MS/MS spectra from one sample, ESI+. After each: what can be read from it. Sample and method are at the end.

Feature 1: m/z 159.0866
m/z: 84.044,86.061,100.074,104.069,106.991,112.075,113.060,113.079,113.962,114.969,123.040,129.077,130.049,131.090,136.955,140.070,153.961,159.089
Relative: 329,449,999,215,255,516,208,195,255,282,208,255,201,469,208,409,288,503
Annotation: Neutral losses: CH2O to 129.077. Small ions: 130.049 C5H8NO3+, 84.044 C4H6NO+. No confident formula. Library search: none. Retention 47 s.

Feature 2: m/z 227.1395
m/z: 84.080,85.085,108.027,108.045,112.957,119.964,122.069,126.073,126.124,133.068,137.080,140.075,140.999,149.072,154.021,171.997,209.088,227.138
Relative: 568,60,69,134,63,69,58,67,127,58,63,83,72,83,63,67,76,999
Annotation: Tentative composition C11H19N2O3+. Retention 31 s.

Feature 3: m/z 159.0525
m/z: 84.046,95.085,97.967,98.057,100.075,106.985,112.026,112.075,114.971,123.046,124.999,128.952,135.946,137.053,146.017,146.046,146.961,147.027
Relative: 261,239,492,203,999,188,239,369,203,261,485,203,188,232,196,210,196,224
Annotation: Small ions: 146.046 C6H4N5+. No confident formula. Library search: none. Retention 50 s.

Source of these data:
Organism or sample type: Homo sapiens
Instrument: maXis impact HD
Extract: 90% ethanol-water
Material: stool (fecal swab)
Method: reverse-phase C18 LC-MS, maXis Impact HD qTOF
Data set: American Gut Phase 1 - Metabolomics
